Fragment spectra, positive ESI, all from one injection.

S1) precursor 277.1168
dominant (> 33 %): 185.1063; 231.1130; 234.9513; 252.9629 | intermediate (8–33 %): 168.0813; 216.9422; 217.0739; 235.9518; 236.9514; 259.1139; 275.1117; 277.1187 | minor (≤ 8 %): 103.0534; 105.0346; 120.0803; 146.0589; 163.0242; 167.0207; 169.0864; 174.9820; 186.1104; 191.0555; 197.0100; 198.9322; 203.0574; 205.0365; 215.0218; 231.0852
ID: Ion formula probably C14H17N2O4+. This scan alone may not settle the call. Some main peaks are unassigned, so the spectrum may be mixed. It comes off at 66 s.

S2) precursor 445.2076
dominant (> 33 %): 193.0861 [C11H13O3+]; 233.0786 [C13H13O4+]; 265.1436 [C15H21O4+] | intermediate (8–33 %): 102.0914; 111.0434 [C6H7O2+]; 119.0847 [C9H11+]; 147.0797 [C10H11O+]; 175.0751 [C11H11O2+]; 199.1115 [C14H15O+]; 217.1215 [C14H17O2+]; 229.1231 [C15H17O2+]; 247.1333 [C15H19O3+]; 266.1454 | minor (≤ 8 %): 123.1171 [C9H15+]; 133.0645 [C9H9O+]; 145.1005 [C11H13+]; 149.0582 [C9H9O2+]; 159.0808 [C11H11O+]; 159.1155 [C12H15+]; 187.1113 [C13H15O+]; 189.0916 [C12H13O2+]; 194.0879; 201.1290 [C14H17O+]; 211.1123 [C15H15O+]; 239.1269 [C13H19O4+]; 248.1388; 261.1078; 443.2280
ID: Likely dihydrophaseic acid 4-O-glucoside, CC(C=CC1(O)C2(C)COC1(C)CC(OC1OC(CO)C(O)C(O)C1O)C2)=CC(=O)O or a close isomer (C21H32O10, [M+H]+). Estimated probability 0.81. It comes off at 175 s.
Structure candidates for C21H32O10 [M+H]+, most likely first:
dihydrophaseic acid 4-O-glucoside, CC(C=CC1(O)C2(C)COC1(C)CC(OC1OC(CO)C(O)C(O)C1O)C2)=CC(=O)O (81%)
CC(C=CC1(O)C2(C)COC1(C)CC(O)C2)=CC(=O)OC1OC(CO)C(O)C(O)C1O (5%)
none of these (14%)

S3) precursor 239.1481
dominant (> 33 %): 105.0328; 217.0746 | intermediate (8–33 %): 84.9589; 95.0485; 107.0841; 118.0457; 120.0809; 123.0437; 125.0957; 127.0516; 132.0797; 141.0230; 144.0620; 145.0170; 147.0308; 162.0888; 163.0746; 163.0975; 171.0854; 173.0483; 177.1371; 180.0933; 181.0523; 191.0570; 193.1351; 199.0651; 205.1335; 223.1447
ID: Losses from the precursor: C5H8 to 171.0854. It comes off at 59 s.

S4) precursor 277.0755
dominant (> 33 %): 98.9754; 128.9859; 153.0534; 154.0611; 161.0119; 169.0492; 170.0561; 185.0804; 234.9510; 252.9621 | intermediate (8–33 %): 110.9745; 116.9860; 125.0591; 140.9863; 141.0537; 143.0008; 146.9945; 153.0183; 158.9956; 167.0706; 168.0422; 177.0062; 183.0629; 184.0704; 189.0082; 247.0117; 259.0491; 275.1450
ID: Ion formula C12H13N4O2S+; adduct and structure open. This scan alone may not settle the call. It comes off at 149 s.

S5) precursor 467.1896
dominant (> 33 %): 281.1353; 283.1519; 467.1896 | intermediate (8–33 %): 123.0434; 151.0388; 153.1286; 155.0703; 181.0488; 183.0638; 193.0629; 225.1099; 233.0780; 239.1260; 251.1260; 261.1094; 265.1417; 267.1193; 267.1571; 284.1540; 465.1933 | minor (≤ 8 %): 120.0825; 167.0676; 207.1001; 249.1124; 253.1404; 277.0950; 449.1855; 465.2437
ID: Tentative formulas, best first: C18H31N2O12+ (96% of fragment height). It comes off at 175 s.

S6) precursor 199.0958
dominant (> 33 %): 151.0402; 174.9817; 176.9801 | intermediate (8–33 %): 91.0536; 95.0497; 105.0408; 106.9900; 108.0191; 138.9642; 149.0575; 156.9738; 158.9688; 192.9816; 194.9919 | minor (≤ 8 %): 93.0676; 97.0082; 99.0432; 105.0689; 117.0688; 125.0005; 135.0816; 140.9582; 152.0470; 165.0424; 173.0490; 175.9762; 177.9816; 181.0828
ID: Ion formula probably C10H15O4+. This spectrum alone may not be enough to confirm it. Some main peaks are unassigned, so the spectrum may be mixed. It comes off at 130 s.

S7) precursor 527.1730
dominant (> 33 %): 283.1516; 527.1743 [C22H32NaO13+ (precursor)] | intermediate (8–33 %): 220.0709; 267.1212; 329.0836; 465.1718 [C21H30NaO10+]; 467.1547 | minor (≤ 8 %): 163.0413; 181.0502 [C9H9O4+]; 185.0420 [C6H10NaO5+]; 221.0779 [C10H14NaO4+]; 265.1026; 265.1413; 267.0826; 267.1596; 269.0649; 269.1356; 281.1377; 284.1551; 309.1322; 323.1410; 325.1595 [C15H26NaO6+]; 330.0854; 337.1060 [C20H17O5+]; 338.1061; 383.1332; 384.1390; 466.1760
ID: Likely formula C22H32O13 ([M+Na]+, ion C22H32NaO13+). Estimated probability 0.74. It comes off at 167 s.
Structure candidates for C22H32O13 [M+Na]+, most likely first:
COc1cc(CC(O)CO)ccc1OC1OC(COC(=O)CC(C)(O)CC(=O)O)C(O)C(O)C1O (in silico) (10%)
none of these (90%)

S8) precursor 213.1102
dominant (> 33 %): 105.0336 [C7H5O+]; 149.0592 [C9H9O2+] | intermediate (8–33 %): 77.0396 [C6H5+]; 84.9592; 95.0482 [C6H7O+]; 106.0369; 107.0487 [C7H7O+]; 167.0698 [C9H11O3+]; 168.0786 | minor (≤ 8 %): 79.0532 [C6H7+]; 91.0517; 98.9759; 102.9699; 105.0683 [C8H9+]; 109.0636; 117.0689; 123.0789; 137.0578; 139.0385 [C7H7O3+]; 150.0649; 151.0381; 154.0608; 155.0705; 159.0322; 163.0759 [C10H11O2+]; 165.0193; 171.0375; 181.0511
ID: Likely formula C11H16O4 ([M+H]+, ion C11H17O4+). Estimated probability 0.82. It comes off at 145 s.
Structure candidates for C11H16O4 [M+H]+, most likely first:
4-(3-hydroxypropyl)-2,6-dimethoxyphenol, COc1cc(CCCO)cc(OC)c1O (10%)
2-[2-hydroxyethoxy(phenyl)methoxy]ethanol, OCCOC(OCCO)c1ccccc1 (4%)
none of these (86%)

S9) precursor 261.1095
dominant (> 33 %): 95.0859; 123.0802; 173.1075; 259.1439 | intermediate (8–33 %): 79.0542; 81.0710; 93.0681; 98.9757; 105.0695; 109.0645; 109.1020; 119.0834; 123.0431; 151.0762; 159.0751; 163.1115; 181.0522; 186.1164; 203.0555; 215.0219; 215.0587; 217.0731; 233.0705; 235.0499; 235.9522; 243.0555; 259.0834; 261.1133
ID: Ion formula probably C15H17O4+. This scan alone may not settle the call. Some main peaks are unassigned, so the spectrum may be mixed. It comes off at 161 s.

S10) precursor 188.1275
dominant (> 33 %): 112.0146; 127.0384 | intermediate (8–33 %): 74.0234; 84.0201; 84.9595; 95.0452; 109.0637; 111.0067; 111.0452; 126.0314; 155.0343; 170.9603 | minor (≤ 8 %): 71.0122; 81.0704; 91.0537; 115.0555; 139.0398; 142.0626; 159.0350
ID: Small ions: 74.0234 C2H4NO2+, 71.0122 C3H3O2+. It comes off at 105 s.

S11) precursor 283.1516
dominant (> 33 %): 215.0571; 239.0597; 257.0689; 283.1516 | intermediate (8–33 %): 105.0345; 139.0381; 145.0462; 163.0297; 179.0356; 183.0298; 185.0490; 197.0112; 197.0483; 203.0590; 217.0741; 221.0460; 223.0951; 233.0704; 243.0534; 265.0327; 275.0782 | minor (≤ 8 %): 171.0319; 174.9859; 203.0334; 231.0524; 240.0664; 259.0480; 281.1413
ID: Ion formula probably C13H24NaO5+. Some main peaks are unassigned, so the spectrum may be mixed. It comes off at 93 s.

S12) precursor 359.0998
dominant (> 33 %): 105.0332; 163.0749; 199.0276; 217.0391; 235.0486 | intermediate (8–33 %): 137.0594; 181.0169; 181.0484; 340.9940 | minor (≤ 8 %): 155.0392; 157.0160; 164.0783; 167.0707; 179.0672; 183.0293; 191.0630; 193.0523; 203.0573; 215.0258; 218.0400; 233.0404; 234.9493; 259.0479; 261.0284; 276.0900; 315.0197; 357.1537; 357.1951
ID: Ion formula probably C15H19O10+. This scan alone may not settle the call. Some main peaks are unassigned, so the spectrum may be mixed. It comes off at 118 s.

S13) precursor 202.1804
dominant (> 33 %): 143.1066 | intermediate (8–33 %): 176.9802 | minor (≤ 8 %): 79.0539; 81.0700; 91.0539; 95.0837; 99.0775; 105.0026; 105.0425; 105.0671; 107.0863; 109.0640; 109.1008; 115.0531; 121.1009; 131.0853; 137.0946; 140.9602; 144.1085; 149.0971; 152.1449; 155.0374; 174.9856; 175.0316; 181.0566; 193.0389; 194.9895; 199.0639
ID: Losses from the precursor: C3H9N to 143.1066. Tentative formulas, best first: C11H24NO2+ (45% of fragment height). It comes off at 183 s.

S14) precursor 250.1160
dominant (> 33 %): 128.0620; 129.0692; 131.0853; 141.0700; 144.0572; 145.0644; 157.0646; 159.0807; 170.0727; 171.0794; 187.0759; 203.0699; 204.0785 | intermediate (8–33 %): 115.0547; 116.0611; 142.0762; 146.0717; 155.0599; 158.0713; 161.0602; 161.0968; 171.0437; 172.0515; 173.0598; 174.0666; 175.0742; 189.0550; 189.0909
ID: Ion formula C14H17O4+; adduct and structure open. The selected precursor is its M+1 isotope peak. Estimated probability 0.92. It comes off at 188 s.

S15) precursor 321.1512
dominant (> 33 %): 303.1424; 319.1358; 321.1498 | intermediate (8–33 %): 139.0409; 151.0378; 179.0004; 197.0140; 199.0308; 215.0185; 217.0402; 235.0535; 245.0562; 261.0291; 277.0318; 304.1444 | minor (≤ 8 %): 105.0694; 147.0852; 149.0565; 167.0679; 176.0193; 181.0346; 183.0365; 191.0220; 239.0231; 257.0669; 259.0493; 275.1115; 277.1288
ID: Losses from the precursor: H2O to 303.1424. It comes off at 110 s.

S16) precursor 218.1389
dominant (> 33 %): 99.0434 [C5H7O2+]; 144.0803 | intermediate (8–33 %): 95.0493 [C6H7O+]; 95.0850 [C7H11+]; 97.0647 [C6H9O+]; 105.0330 [C7H5O+]; 119.0854 [C9H11+]; 123.0791 [C8H11O+]; 125.0585 [C7H9O2+]; 127.0752 [C7H11O2+]; 137.0952 [C9H13O+]; 141.0906 [C8H13O2+]; 143.0719 [C7H11O3+]; 145.0848; 155.1057 [C9H15O2+]; 165.0905 [C10H13O2+]; 179.0004; 183.1008 [C10H15O3+]; 197.0127; 215.0220 | minor (≤ 8 %): 77.0406; 84.9591; 93.0688 [C7H9+]; 109.0642 [C7H9O+]; 141.0536 [C7H9O3+]; 147.0809 [C10H11O+]; 155.0590; 215.0610
ID: Likely formula C10H16O4 ([M+NH4]+, ion C10H20NO4+). Estimated probability 0.97. It comes off at 101 s.
Structure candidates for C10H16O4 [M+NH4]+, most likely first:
6,9-dioxo-decanoic acid, CC(=O)CCC(=O)CCCCC(=O)O (32%)
4-acetyl-4-hydroxyoctane-2,7-dione, CC(=O)CCC(O)(CC(C)=O)C(C)=O (3%)
none of these (65%)

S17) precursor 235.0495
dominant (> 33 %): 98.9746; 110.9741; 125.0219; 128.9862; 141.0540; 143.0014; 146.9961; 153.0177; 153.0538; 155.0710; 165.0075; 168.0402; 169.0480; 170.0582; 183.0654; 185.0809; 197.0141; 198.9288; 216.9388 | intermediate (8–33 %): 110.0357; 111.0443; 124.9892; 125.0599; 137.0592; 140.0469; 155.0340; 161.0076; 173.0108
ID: Reads as calcium adduct ion (CaC7H15O6+). Estimated probability 0.59. It comes off at 129 s.

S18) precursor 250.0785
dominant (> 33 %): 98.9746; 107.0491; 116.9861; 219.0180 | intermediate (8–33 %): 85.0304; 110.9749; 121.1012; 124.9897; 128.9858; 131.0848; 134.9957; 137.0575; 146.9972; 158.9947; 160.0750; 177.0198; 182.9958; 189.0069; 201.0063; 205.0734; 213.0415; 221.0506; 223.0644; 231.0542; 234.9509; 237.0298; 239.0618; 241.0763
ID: Likely metal adduct ion. Estimated probability 0.54. It comes off at 176 s.

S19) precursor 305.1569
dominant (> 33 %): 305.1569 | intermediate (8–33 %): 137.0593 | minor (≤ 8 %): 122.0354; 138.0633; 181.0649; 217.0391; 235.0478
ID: Likely Hexaethylene glycol, OCCOCCOCCOCCOCCOCCO (C12H26O7, [M+Na]+). Another ion of the same compound would help confirm this. Estimated probability 0.79. It comes off at 122 s.

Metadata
Sample origin: Homo sapiens
Acquired on: impact
This injection: method: C18 RP-UHPLC, positive mode, Bruker Maxis Impact; material: Urine
Data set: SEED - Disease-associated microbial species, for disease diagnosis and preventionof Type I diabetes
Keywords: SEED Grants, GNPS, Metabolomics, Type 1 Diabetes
